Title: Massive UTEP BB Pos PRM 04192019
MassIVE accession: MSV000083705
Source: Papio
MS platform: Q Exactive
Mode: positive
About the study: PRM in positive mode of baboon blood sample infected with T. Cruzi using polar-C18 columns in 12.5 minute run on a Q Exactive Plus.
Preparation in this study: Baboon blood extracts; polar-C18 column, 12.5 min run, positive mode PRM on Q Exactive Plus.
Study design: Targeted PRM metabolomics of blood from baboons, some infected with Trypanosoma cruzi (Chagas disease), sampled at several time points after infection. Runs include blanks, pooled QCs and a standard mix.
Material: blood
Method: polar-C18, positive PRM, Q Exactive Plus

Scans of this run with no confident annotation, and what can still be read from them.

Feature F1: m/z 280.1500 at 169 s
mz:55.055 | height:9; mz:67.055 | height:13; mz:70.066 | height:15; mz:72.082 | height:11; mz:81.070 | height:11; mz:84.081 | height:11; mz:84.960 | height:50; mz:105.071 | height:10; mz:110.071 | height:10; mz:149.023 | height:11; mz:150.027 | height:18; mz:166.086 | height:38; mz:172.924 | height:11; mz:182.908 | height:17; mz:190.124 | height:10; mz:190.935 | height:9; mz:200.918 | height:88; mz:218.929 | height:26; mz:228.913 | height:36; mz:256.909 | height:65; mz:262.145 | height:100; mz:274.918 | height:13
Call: Likely inorganic or metal-containing ion. A better scan would help confirm this. Estimated probability 0.78.

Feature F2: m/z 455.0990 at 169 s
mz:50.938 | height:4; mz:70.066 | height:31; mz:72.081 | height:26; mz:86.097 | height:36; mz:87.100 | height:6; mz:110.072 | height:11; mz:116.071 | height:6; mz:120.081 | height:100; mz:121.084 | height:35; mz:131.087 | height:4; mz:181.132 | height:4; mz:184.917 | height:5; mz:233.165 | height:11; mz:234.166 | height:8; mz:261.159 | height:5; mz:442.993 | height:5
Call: By mass alone: 120.081 C8H10N+, 116.071 C5H10NO2+, 86.097 C5H12N+, 72.081 C4H10N+, 70.066 C4H8N+. Possible markers: 120.081 (phenylalanine immonium), 86.097 (leucine or isoleucine immonium), 70.066 (proline immonium).

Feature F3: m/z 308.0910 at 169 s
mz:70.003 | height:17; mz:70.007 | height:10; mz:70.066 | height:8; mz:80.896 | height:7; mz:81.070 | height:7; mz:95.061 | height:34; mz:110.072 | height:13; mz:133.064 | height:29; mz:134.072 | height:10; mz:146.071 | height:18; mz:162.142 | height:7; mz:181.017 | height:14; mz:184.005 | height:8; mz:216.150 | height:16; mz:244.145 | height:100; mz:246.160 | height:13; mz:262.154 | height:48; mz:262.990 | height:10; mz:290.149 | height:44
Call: By mass alone: 95.061 C5H7N2+, 81.070 C6H9+, 70.066 C4H8N+.

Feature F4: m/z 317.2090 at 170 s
mz:55.055 | height:4 | ion:C4H7+; mz:67.055 | height:4 | ion:C5H7+; mz:70.066 | height:4; mz:81.070 | height:3; mz:84.081 | height:100 | ion:C5H10N+; mz:91.055 | height:4 | ion:C7H7+; mz:110.072 | height:3; mz:130.086 | height:5 | ion:C6H12NO2+; mz:248.901 | height:3; mz:253.190 | height:3; mz:254.174 | height:7 | ion:C14H24NO3+ (CH5NO2 lost); mz:258.135 | height:3; mz:281.860 | height:6; mz:293.860 | height:12; mz:317.208 | height:28 | ion:precursor
Call: Likely formula C15H28N2O5 ([M+H]+, ion C15H29N2O5+). Class: Carboxylic acids and derivatives. Estimated probability 0.71.
Possible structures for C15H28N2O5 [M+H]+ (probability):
9-[[(5S)-5-amino-5-carboxypentyl]amino]-9-oxononanoic acid, NC(CCCCNC(=O)CCCCCCCC(=O)O)C(=O)O, p=0.34
9-[[(1S)-5-amino-1-carboxypentyl]amino]-9-oxononanoic acid, NCCCCC(NC(=O)CCCCCCCC(=O)O)C(=O)O (in silico), p=0.08
other, p=0.58

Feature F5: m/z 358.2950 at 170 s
mz:67.055 | height:62 | ion:C5H7+; mz:68.050 | height:11 | ion:C4H6N+; mz:70.066 | height:26 | ion:C4H8N+; mz:76.040 | height:12 | ion:C2H6NO2+; mz:84.045 | height:66 | ion:C4H6NO+; mz:91.055 | height:43 | ion:C7H7+; mz:93.070 | height:12 | ion:C7H9+; mz:109.102 | height:59 | ion:C8H13+; mz:119.086 | height:35 | ion:C9H11+; mz:137.096 | height:100 | ion:C9H13O+; mz:140.069 | height:12; mz:154.123 | height:23 | ion:C9H16NO+; mz:166.123 | height:46 | ion:C10H16NO+; mz:172.133 | height:24 | ion:C9H18NO2+; mz:184.133 | height:47 | ion:C10H18NO2+; mz:220.133 | height:57; mz:230.139 | height:53 | ion:C11H20NO4+; mz:238.145 | height:28; mz:256.155 | height:12; mz:277.155 | height:43; mz:305.150 | height:26; mz:323.159 | height:20
Call: Tentative composition C20H40NO4+. Estimated probability 0.76.

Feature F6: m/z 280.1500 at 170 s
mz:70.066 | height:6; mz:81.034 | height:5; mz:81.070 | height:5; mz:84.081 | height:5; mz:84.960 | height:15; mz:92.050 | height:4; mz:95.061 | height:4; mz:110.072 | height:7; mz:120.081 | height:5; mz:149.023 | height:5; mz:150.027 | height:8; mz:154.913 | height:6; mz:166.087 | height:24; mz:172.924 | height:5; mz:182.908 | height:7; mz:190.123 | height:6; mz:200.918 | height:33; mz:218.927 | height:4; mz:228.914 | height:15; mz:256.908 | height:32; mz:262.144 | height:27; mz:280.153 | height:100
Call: Likely inorganic or metal-containing ion. A better scan would help confirm this. Estimated probability 0.78.

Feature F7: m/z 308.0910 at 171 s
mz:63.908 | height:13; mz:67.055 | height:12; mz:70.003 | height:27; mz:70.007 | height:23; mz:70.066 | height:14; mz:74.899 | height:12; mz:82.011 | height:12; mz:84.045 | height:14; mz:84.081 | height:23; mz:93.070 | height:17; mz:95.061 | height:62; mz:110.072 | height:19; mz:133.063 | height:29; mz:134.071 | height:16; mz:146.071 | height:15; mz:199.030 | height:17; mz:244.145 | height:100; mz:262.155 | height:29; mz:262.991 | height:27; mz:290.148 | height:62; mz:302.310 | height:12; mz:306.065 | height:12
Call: By mass alone: 95.061 C5H7N2+, 93.070 C7H9+, 84.081 C5H10N+, 84.045 C4H6NO+, 70.066 C4H8N+, 67.055 C5H7+. Possible markers: 84.081 (lysine or pipecolate immonium).

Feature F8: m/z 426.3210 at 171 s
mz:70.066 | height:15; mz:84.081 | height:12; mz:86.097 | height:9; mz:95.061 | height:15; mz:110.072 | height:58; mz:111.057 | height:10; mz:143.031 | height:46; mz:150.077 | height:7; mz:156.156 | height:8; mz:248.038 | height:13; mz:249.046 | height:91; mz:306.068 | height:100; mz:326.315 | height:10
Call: By mass alone: 111.057 C5H7N2O+, 95.061 C5H7N2+, 86.097 C5H12N+, 84.081 C5H10N+, 70.066 C4H8N+. Possible markers: 70.066 (proline immonium).

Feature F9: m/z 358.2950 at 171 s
mz:67.055 | height:70 | ion:C5H7+; mz:70.066 | height:54 | ion:C4H8N+; mz:84.045 | height:88 | ion:C4H6NO+; mz:84.081 | height:21 | ion:C5H10N+; mz:91.055 | height:20 | ion:C7H7+; mz:95.086 | height:12 | ion:C7H11+; mz:109.102 | height:59 | ion:C8H13+; mz:110.071 | height:14; mz:119.086 | height:21 | ion:C9H11+; mz:135.080 | height:18 | ion:C9H11O+; mz:137.096 | height:100 | ion:C9H13O+; mz:154.123 | height:13 | ion:C9H16NO+; mz:166.122 | height:43 | ion:C10H16NO+; mz:184.133 | height:50 | ion:C10H18NO2+; mz:220.133 | height:68; mz:230.139 | height:67 | ion:C11H20NO4+; mz:238.144 | height:19; mz:256.154 | height:20; mz:277.154 | height:43; mz:295.164 | height:12; mz:305.150 | height:21; mz:323.161 | height:14
Call: Tentative composition C20H40NO4+. Estimated probability 0.76.

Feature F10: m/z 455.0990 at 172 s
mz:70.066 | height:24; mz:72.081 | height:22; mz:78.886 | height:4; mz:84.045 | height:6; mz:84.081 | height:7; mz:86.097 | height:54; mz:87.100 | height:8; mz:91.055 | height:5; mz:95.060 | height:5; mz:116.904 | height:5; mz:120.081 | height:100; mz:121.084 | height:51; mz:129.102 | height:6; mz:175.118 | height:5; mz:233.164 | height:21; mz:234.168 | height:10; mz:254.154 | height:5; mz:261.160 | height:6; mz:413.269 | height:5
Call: By mass alone: 120.081 C8H10N+, 86.097 C5H12N+, 84.081 C5H10N+, 84.045 C4H6NO+, 72.081 C4H10N+, 70.066 C4H8N+. Possible markers: 120.081 (phenylalanine immonium), 86.097 (leucine or isoleucine immonium), 70.066 (proline immonium).

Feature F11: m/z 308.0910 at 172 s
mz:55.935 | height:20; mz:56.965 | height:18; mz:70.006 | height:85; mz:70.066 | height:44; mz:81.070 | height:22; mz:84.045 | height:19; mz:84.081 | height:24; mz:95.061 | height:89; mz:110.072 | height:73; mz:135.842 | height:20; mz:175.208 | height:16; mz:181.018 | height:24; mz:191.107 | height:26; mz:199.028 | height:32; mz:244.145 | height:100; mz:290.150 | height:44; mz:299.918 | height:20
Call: By mass alone: 95.061 C5H7N2+, 84.081 C5H10N+, 84.045 C4H6NO+, 81.070 C6H9+, 70.066 C4H8N+. Possible markers: 84.081 (lysine or pipecolate immonium), 84.045 (glutamate or glutamine fragment), 70.066 (proline immonium).

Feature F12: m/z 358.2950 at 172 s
mz:67.055 | height:100 | ion:C5H7+; mz:70.066 | height:32 | ion:C4H8N+; mz:81.071 | height:21 | ion:C6H9+; mz:84.045 | height:59 | ion:C4H6NO+; mz:84.081 | height:26 | ion:C5H10N+; mz:86.097 | height:17 | ion:C5H12N+; mz:91.055 | height:21 | ion:C7H7+; mz:95.086 | height:19 | ion:C7H11+; mz:109.101 | height:56 | ion:C8H13+; mz:110.071 | height:25; mz:114.067 | height:17; mz:119.086 | height:50 | ion:C9H11+; mz:137.096 | height:80 | ion:C9H13O+; mz:166.123 | height:27 | ion:C10H16NO+; mz:184.134 | height:30 | ion:C10H18NO2+; mz:212.128 | height:17; mz:220.133 | height:53; mz:230.138 | height:62 | ion:C11H20NO4+; mz:238.143 | height:17; mz:248.128 | height:23; mz:277.155 | height:23; mz:323.161 | height:27
Call: Tentative composition C20H40NO4+. Estimated probability 0.76.

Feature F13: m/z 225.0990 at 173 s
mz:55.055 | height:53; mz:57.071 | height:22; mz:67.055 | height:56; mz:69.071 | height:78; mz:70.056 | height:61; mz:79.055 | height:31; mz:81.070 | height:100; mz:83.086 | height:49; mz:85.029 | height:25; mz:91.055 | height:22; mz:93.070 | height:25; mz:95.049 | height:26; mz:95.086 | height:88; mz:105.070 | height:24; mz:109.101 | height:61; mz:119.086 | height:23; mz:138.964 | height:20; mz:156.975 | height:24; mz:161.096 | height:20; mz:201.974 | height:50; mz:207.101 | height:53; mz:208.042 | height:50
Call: By mass alone: 119.086 C9H11+, 109.101 C8H13+, 105.070 C8H9+, 95.086 C7H11+, 93.070 C7H9+, 91.055 C7H7+, 83.086 C6H11+, 81.070 C6H9+, 79.055 C6H7+, 69.071 C5H9+, 67.055 C5H7+, 57.071 C4H9+, 55.055 C4H7+. Possible markers: 91.055 (benzyl or tropylium). Tentative formulas, best first: C9H13N4O3+ (score 0.15, explains 74%).

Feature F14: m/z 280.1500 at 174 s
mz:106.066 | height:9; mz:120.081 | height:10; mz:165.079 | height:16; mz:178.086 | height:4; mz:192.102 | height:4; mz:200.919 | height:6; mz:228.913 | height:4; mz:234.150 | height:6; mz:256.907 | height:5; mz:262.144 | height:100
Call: Likely inorganic or metal-containing ion. A better scan would help confirm this. Estimated probability 0.78.

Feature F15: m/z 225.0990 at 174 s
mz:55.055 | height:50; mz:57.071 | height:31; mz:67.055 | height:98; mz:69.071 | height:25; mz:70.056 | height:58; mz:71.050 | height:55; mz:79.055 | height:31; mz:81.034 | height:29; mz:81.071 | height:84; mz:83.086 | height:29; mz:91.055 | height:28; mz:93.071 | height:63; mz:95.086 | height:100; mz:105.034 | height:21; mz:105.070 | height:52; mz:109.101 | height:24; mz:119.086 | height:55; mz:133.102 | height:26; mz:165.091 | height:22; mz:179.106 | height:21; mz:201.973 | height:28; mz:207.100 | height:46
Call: By mass alone: 133.102 C10H13+, 119.086 C9H11+, 109.101 C8H13+, 105.070 C8H9+, 95.086 C7H11+, 93.071 C7H9+, 91.055 C7H7+, 83.086 C6H11+, 81.071 C6H9+, 79.055 C6H7+, 69.071 C5H9+, 67.055 C5H7+, 57.071 C4H9+, 55.055 C4H7+. Possible markers: 91.055 (benzyl or tropylium). Tentative formulas, best first: C9H13N4O3+ (score 0.24, explains 81%).

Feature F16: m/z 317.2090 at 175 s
mz:55.055 | height:6 | ion:C4H7+; mz:57.034 | height:6 | ion:C3H5O+; mz:68.050 | height:10 | ion:C4H6N+; mz:69.071 | height:7 | ion:C5H9+; mz:70.066 | height:24 | ion:C4H8N+; mz:81.070 | height:6 | ion:C6H9+; mz:82.066 | height:8 | ion:C5H8N+; mz:84.081 | height:100 | ion:C5H10N+; mz:91.055 | height:13 | ion:C7H7+; mz:93.070 | height:6 | ion:C7H9+; mz:97.101 | height:7 | ion:C7H13+; mz:99.973 | height:6; mz:110.071 | height:7; mz:114.055 | height:56 | ion:C5H8NO2+; mz:130.086 | height:9 | ion:C6H12NO2+; mz:281.860 | height:23; mz:290.273 | height:6; mz:293.860 | height:7; mz:317.211 | height:26 | ion:precursor
Call: Tentative composition C15H29N2O5+. A better scan would help confirm this. Estimated probability 0.76.
Possible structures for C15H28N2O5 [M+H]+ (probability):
9-[[(5S)-5-amino-5-carboxypentyl]amino]-9-oxononanoic acid, NC(CCCCNC(=O)CCCCCCCC(=O)O)C(=O)O, p=0.25
9-[[(1S)-5-amino-1-carboxypentyl]amino]-9-oxononanoic acid, NCCCCC(NC(=O)CCCCCCCC(=O)O)C(=O)O (in silico), p=0.06
other, p=0.69

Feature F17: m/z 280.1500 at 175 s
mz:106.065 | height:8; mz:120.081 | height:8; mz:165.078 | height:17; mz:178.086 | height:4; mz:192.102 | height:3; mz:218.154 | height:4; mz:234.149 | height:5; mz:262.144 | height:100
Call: Likely inorganic or metal-containing ion. A better scan would help confirm this. Estimated probability 0.78.

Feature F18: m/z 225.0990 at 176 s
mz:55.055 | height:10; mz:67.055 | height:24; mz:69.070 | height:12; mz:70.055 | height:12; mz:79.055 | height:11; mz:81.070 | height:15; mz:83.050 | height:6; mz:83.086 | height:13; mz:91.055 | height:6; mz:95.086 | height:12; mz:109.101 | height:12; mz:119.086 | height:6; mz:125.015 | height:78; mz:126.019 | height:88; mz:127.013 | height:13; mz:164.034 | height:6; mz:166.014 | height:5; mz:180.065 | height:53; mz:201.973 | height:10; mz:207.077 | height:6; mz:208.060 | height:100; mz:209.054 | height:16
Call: By mass alone: 126.019 C5H4NO3+, 119.086 C9H11+, 109.101 C8H13+, 95.086 C7H11+, 91.055 C7H7+, 83.086 C6H11+, 81.070 C6H9+, 79.055 C6H7+, 69.070 C5H9+, 67.055 C5H7+, 55.055 C4H7+.

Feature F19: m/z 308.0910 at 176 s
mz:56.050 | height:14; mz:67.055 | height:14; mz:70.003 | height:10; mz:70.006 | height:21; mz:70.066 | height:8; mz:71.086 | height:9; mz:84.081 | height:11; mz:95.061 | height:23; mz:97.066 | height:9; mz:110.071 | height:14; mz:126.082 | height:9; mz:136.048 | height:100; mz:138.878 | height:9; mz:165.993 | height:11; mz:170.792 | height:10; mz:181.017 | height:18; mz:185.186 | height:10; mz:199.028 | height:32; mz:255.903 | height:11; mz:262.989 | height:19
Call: By mass alone: 95.061 C5H7N2+, 84.081 C5H10N+, 71.086 C5H11+, 70.066 C4H8N+, 67.055 C5H7+, 56.050 C3H6N+.

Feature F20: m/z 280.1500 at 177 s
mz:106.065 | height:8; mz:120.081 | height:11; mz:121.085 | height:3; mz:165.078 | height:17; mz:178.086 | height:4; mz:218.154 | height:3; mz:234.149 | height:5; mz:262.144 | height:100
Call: Likely inorganic or metal-containing ion. A better scan would help confirm this. Estimated probability 0.78.

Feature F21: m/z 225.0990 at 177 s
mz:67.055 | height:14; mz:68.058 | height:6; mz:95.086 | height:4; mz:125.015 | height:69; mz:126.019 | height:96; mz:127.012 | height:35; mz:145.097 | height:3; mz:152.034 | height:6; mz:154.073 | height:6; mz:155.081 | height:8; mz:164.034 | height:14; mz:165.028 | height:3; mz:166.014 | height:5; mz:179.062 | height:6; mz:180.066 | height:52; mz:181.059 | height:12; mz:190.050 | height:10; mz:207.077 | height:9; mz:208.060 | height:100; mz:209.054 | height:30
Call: By mass alone: 126.019 C5H4NO3+, 67.055 C5H7+.

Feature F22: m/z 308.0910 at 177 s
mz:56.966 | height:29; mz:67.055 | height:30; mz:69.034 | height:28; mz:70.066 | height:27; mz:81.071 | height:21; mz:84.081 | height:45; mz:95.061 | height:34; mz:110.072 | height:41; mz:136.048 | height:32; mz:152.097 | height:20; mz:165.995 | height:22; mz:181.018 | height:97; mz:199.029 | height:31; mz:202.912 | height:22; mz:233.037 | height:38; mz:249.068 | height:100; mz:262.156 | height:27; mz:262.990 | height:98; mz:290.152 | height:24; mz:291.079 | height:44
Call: By mass alone: 95.061 C5H7N2+, 84.081 C5H10N+, 81.071 C6H9+, 70.066 C4H8N+, 67.055 C5H7+. Possible markers: 84.081 (lysine or pipecolate immonium), 70.066 (proline immonium).
